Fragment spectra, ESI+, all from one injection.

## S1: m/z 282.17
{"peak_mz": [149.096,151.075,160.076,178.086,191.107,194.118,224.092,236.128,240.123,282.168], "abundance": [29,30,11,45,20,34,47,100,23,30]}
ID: Low-mass fragments fit 149.096 C10H13O+. No formula scored well. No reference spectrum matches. Eluted at 0.7 min.

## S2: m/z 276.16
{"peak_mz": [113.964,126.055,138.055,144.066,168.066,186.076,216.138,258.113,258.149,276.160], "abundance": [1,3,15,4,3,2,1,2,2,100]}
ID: Low-mass fragments fit 168.066 C8H10NO3+, 144.066 C6H10NO3+, 138.055 C7H8NO2+, 126.055 C6H8NO2+. No formula scored well. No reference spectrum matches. Eluted at 0.7 min.

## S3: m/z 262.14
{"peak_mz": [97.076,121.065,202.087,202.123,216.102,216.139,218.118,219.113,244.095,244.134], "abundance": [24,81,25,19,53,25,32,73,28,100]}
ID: Low-mass fragments fit 121.065 C8H9O+, 97.076 C5H9N2+. No formula scored well. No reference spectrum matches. Eluted at 0.7 min.

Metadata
Source given for the study: environmental samples
Acquired on: Q Exactive
Preparation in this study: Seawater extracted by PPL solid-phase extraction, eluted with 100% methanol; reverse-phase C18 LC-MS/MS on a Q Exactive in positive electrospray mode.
Run details: method: C18 reverse phase, positive ESI, Q Exactive; material: seawater dissolved organic matter; latitude and longitude as deposited: 34.85 N, 121.53 W; extract: PPL solid-phase extraction, methanol elution
Project: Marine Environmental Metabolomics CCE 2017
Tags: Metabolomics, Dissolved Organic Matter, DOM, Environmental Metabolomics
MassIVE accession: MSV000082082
